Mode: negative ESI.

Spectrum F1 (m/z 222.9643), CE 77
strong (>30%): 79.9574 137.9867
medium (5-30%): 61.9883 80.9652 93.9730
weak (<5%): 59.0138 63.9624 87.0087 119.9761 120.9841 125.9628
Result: Likely inorganic or metal-containing ion. Confidence 0.80. Retention 2.7 min.

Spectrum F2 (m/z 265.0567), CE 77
strong (>30%): 87.0088 [C3H3O3-]
weak (<5%): 59.0139 [C2H3O2-] 61.9884 79.9574 96.9602
Result: Best ion formula, uncertain: C9H13O9-. Confidence 0.79. Retention 2.9 min.
Structure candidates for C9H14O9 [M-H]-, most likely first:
27% CC(=O)C(=O)OC1(O)OC(CO)C(O)C(O)C1O
73% not listed

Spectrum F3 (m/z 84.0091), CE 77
strong (>30%): 40.0193 [C2H2N-]
medium (5-30%): 84.0092 [C3H2NO2- (precursor)]
weak (<5%): 68.2428 71.2385
Result: The ion is C3H2NO2-. This scan alone may not settle the call. Confidence 0.98. Retention 2.8 min.
Structure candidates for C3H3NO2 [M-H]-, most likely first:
37% Cyanoacetic acid, N#CCC(=O)O
63% not listed

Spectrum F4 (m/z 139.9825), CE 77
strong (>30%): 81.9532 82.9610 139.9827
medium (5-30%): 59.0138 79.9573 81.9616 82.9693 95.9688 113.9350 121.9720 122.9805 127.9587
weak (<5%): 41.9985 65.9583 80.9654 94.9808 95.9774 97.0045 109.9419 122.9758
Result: Likely inorganic or metal-containing ion. Confidence 0.80. Retention 2.7 min.

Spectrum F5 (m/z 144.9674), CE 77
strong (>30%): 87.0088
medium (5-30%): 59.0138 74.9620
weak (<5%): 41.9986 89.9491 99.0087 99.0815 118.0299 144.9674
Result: Formula: undetermined. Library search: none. Retention 2.8 min.

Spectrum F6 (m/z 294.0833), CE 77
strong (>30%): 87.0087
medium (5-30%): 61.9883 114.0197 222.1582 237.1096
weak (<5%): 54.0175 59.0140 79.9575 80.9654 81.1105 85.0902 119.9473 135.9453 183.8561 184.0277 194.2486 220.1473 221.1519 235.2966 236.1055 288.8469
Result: Tentative formulas, best first: C10H16NO9- (44% of fragment height). If C10H16NO9-: peaks explained: 114.0197 C4H4NO3-, 87.0087 C3H3O3-. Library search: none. Retention 2.9 min.

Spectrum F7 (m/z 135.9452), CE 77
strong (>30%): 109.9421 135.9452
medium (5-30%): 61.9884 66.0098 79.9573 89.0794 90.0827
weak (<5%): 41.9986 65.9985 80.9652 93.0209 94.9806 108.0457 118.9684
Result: Likely inorganic or metal-containing ion. This scan alone may not settle the call. Confidence 0.78. Retention 2.8 min.

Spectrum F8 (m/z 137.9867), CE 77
strong (>30%): 79.9574 80.9652 [HO3S-] 137.9867 [C2H4NO4S- (precursor)]
medium (5-30%): 93.9730 119.9762 [C2H2NO3S-] 120.9840 125.9629
weak (<5%): 63.9625 111.9375
Result: Tentatively 2-nitrosoethanesulfonic acid, O=NCCS(=O)(=O)O (C2H5NO4S, [M-H]-). Confidence 0.52. Retention 2.7 min.
Structure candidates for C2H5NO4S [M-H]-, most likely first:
52% 2-nitrosoethanesulfonic acid, O=NCCS(=O)(=O)O
48% not listed

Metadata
Species: Mus musculus
Acquired on: Thermo orbitrap exploris 240
Treatment: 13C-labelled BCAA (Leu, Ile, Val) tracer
Genotype: control (empty vector)
Material: differentiated brown adipocytes
Time: 6 h
Sample metadata: Cell; chromatography: HILIC; ACQUITY UPLC BEH Amide (100 × 2.1mm, 1.7um)
Study: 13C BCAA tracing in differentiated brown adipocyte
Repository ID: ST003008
